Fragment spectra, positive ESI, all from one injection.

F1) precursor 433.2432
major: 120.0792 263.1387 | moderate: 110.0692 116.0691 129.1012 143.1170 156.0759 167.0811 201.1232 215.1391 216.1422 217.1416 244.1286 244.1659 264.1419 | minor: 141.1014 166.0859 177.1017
Tentatively CC(N)C(=O)NC(C(=O)N1CCCC1C(=O)NC(Cc1ccccc1)C(=O)O)C(C)C or a related isomer (C22H32N4O5, [M+H]+). Retention 4.5 min.
Ranked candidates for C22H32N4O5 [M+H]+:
CC(N)C(=O)NC(C(=O)N1CCCC1C(=O)NC(Cc1ccccc1)C(=O)O)C(C)C 12%
CC(NC(=O)C(N)C(C)C)C(=O)N1CCCC1C(=O)NC(Cc1ccccc1)C(=O)O (in silico) 4%
none of these 84%
Assigned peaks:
m/z 110.0692 C5H8N3+
m/z 116.0691 C5H10NO2+
m/z 120.0792 C8H10N+
m/z 129.1012 C6H13N2O+
m/z 141.1014 C7H13N2O+
m/z 143.1170 C7H15N2O+
m/z 156.0759 C6H10N3O2+
m/z 166.0859 C9H12NO2+
m/z 167.0811 C8H11N2O2+
m/z 177.1017 C10H13N2O+

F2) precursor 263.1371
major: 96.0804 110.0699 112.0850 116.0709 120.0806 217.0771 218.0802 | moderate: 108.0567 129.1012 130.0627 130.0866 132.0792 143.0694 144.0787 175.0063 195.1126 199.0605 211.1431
Mass differences fit C2H7N to 218.0802. Small ions: 130.0866 C6H12NO2+, 116.0709 C5H10NO2+, 96.0804 C6H10N+. Retention 4.5 min.

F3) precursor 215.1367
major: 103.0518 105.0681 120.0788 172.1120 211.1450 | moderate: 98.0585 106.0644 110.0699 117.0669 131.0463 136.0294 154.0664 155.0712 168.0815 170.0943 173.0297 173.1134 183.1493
Best ion formula, uncertain: C10H19N2O3+. May be an in-source fragment. Retention 4.6 min.

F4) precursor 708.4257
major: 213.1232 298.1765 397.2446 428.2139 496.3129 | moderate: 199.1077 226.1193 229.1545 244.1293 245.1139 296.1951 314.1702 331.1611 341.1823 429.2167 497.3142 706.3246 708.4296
[M+H]+ of C34H57N7O9; probably CC(C)C(NC(=O)C(NC(=O)C1CCCN1C(=O)C(N)C(C)O)C(C)C)C(=O)NC(C(=O)N1CCCC1C(=O)N1CCCC1C(=O)O)C(C)C or a near isomer. Class: Polypeptides. Retention 4.6 min.
Ranked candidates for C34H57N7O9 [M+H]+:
CC(C)C(NC(=O)C(NC(=O)C1CCCN1C(=O)C(N)C(C)O)C(C)C)C(=O)NC(C(=O)N1CCCC1C(=O)N1CCCC1C(=O)O)C(C)C 73%
none of these 27%
Assigned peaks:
m/z 226.1193 C15H16NO+
m/z 708.4296 precursor

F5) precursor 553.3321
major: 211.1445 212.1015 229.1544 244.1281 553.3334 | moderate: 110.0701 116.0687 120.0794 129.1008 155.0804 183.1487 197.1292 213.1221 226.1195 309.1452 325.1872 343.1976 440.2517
Ion C26H45N6O7+, likely [M+H]+ of C26H44N6O7; structure open. This scan alone may not settle the call. Retention 4.7 min.
Assigned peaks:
m/z 110.0701 C5H8N3+
m/z 116.0687 C5H10NO2+
m/z 120.0794 C8H10N+
m/z 129.1008 C6H13N2O+
m/z 155.0804 C7H11N2O2+
m/z 183.1487 C10H19N2O+
m/z 197.1292 C15H17+
m/z 212.1015 C9H14N3O3+
m/z 213.1221 C10H17N2O3+
m/z 226.1195 C15H16NO+
m/z 309.1452 C9H21N6O6+
m/z 325.1872 C15H25N4O4+
m/z 440.2517 C25H34N3O4+
m/z 553.3334 precursor

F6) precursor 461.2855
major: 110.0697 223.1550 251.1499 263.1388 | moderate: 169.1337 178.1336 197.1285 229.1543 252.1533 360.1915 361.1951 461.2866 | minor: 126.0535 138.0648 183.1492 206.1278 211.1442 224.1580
Best ion formula, uncertain: C23H37N6O4+. Retention 4.7 min.
Assigned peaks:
m/z 110.0697 C5H8N3+
m/z 126.0535 C6H8NO2+
m/z 138.0648 C6H8N3O+
m/z 169.1337 C9H17N2O+
m/z 183.1492 C10H19N2O+
m/z 206.1278 C11H16N3O+
m/z 263.1388 C14H19N2O3+
m/z 461.2866 precursor

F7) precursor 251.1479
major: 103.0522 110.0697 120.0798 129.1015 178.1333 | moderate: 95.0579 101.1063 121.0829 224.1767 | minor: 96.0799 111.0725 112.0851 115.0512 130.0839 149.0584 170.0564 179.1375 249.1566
Tentative formulas, best first: C12H19N4O2+ (score 0.10, explains 84%). Small ions: 101.1063 C5H13N2+. Retention 4.7 min.

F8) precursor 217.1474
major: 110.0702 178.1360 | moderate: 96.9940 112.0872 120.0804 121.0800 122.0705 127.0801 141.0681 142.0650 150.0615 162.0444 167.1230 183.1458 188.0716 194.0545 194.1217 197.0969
Unknown. Retention 4.8 min.

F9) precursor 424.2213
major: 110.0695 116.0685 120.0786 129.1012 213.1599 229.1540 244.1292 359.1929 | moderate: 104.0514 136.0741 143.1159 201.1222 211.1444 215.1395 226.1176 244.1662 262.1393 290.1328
Tentative formulas, best first: C24H30N3O4+ (score 0.25, explains 96%). Small ions: 116.0685 C5H10NO2+. Retention 4.8 min.

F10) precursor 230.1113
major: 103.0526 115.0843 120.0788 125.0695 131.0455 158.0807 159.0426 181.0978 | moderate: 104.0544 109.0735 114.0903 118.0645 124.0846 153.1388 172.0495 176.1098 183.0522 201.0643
Small ions: 115.0843 C5H11N2O+. Retention 5.0 min.

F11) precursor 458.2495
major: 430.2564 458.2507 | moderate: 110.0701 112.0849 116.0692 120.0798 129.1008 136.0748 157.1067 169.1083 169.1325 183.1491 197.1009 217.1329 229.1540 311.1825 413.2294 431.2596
Best ion formula, uncertain: C22H32N7O4+. This scan alone may not settle the call. Retention 5.0 min.
Assigned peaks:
m/z 110.0701 C5H8N3+
m/z 112.0849 C5H10N3+
m/z 116.0692 C5H10NO2+
m/z 120.0798 C8H10N+
m/z 129.1008 C6H13N2O+
m/z 136.0748 C8H10NO+
m/z 157.1067 C6H13N4O+
m/z 169.1325 C9H17N2O+
m/z 183.1491 C10H19N2O+
m/z 197.1009 C8H13N4O2+
m/z 217.1329 C13H17N2O+
m/z 413.2294 C21H29N6O3+ (CH3NO lost)
m/z 430.2564 C21H32N7O3+ (CO lost)
m/z 458.2507 precursor

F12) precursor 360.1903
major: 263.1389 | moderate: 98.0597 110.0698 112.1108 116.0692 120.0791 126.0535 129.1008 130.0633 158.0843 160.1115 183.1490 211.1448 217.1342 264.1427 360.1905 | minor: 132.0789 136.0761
Best ion formula, uncertain: C19H26N3O4+. Retention 5.2 min.
Ranked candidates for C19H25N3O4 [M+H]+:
Pro-Pro-Phe, O=C(O)C(Cc1ccccc1)NC(=O)C1CCCN1C(=O)C1CCCN1 30%
Pro-Phe-Pro, O=C(NC(Cc1ccccc1)C(=O)N1CCCC1C(=O)O)C1CCCN1 10%
none of these 60%
Assigned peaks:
m/z 98.0597 C5H8NO+
m/z 110.0698 C5H8N3+
m/z 112.1108 C7H14N+
m/z 116.0692 C5H10NO2+
m/z 120.0791 C8H10N+
m/z 126.0535 C6H8NO2+
m/z 129.1008 C6H13N2O+
m/z 130.0633 C9H8N+
m/z 132.0789 C9H10N+
m/z 136.0761 C8H10NO+
m/z 160.1115 C11H14N+
m/z 183.1490 C10H19N2O+
m/z 211.1448 C16H19+
m/z 360.1905 precursor

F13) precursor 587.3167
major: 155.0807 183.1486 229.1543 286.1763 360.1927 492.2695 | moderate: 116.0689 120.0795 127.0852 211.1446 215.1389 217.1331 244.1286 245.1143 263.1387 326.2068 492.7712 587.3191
Ion C29H43N6O7+, likely [M+H]+ of C29H42N6O7; structure open. Class: Polypeptides. This scan alone may not settle the call. Retention 5.3 min.
Ranked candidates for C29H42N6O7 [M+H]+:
CC(C)CC(NC(=O)C1CCCN1C(=O)C(Cc1ccccc1)NC(=O)C1CCCN1C(=O)CN)C(=O)NCC(=O)O (in silico) 10%
CCC(C)C(NC(=O)C1CCCN1C(=O)C(Cc1ccccc1)NC(=O)C1CCCN1C(=O)CN)C(=O)NCC(=O)O (in silico) 5%
none of these 85%
Assigned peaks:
m/z 116.0689 C5H10NO2+
m/z 120.0795 C8H10N+
m/z 127.0852 C6H11N2O+
m/z 155.0807 C7H11N2O2+
m/z 183.1486 C10H19N2O+
m/z 211.1446 C16H19+
m/z 217.1331 C13H17N2O+
m/z 360.1927 C24H26NO2+
m/z 492.2695 C25H38N3O7+ (C4H5N3 lost)
m/z 587.3191 precursor

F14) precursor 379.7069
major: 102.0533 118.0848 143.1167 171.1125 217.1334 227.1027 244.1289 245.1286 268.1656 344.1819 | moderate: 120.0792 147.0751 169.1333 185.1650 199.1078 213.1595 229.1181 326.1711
Small ions: 118.0848 C5H12NO2+, 102.0533 C4H8NO2+. Retention 5.4 min.

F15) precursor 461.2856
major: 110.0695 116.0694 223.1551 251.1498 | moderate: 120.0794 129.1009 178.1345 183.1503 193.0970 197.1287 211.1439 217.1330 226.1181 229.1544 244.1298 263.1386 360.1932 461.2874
Small ions: 116.0694 C5H10NO2+. Retention 5.5 min.

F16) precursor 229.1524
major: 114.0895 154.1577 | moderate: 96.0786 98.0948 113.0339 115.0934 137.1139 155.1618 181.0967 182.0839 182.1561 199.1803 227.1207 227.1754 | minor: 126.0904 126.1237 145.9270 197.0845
The ion is C11H21N2O3+. This scan alone may not settle the call. Retention 5.5 min.
Assigned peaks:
m/z 96.0786 C6H10N+
m/z 98.0948 C6H12N+
m/z 113.0339 C4H5N2O2+
m/z 114.0895 C6H12NO+
m/z 126.0904 C7H12NO+
m/z 154.1577 C10H20N+ (CHNO3 lost)
m/z 181.0967 C9H13N2O2+ (C2H8O lost)

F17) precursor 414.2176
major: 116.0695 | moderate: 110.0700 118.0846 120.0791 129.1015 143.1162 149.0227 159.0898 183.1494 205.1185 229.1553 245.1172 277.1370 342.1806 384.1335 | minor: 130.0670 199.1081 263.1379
Small ions: 118.0846 C5H12NO2+, 116.0695 C5H10NO2+. Retention 5.6 min.

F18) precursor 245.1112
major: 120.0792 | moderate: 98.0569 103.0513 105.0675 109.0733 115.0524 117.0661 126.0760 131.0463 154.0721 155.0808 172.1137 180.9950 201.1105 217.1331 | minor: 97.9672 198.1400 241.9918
Tentative formulas, best first: C10H17N2O5+ (score 0.15, explains 58%). Retention 5.7 min.

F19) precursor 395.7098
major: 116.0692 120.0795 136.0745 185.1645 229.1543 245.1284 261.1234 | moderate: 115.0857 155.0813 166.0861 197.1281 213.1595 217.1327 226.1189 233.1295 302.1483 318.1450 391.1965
Small ions: 116.0692 C5H10NO2+, 115.0857 C5H11N2O+. Retention 5.8 min.

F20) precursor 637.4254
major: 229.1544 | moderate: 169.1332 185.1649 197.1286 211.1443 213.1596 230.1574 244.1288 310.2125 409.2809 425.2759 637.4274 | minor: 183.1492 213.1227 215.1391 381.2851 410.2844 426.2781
Ion C32H57N6O7+, likely [M+H]+ of C32H56N6O7; structure open. Retention 5.8 min.
Assigned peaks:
m/z 169.1332 C9H17N2O+
m/z 183.1492 C10H19N2O+
m/z 185.1649 C10H21N2O+
m/z 213.1227 C10H17N2O3+
m/z 409.2809 C21H37N4O4+
m/z 425.2759 C21H37N4O5+
m/z 637.4274 precursor

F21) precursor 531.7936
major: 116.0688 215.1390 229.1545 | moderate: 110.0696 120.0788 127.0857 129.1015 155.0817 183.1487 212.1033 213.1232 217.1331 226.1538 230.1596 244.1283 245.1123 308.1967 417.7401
Small ions: 116.0688 C5H10NO2+. Retention 5.9 min.

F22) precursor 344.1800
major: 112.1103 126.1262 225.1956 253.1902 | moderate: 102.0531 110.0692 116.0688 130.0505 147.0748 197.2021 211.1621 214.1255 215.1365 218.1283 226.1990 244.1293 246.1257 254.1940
Tentative formulas, best first: C15H26N3O6+ (score 0.13, explains 80%). Mass differences fit C5H7NO3 to 215.1365. Small ions: 126.1262 C8H16N+, 116.0688 C5H10NO2+, 112.1103 C7H14N+, 102.0531 C4H8NO2+. Retention 6.0 min.

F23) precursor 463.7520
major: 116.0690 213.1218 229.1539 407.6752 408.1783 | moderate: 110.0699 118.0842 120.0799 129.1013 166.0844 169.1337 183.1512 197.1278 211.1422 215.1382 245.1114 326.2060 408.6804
Small ions: 169.1337 C9H17N2O+, 118.0842 C5H12NO2+, 116.0690 C5H10NO2+. Retention 6.0 min.

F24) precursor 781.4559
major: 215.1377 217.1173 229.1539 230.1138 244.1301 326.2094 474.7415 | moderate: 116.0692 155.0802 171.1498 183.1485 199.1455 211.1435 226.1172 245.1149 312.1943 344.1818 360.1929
Small ions: 116.0692 C5H10NO2+. Retention 6.0 min.

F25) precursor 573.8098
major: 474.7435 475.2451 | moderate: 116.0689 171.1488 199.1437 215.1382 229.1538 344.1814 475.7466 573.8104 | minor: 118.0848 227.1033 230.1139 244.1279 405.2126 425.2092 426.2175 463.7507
Small ions: 118.0848 C5H12NO2+, 116.0689 C5H10NO2+. Retention 6.0 min.

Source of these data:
Organisms in the study include: Xenorhabdus, Photorhabdus
Acquired on: impact
Preparation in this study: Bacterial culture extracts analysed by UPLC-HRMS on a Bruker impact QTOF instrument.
Project: Xenorhabdus Photorhabdus GoetheUni
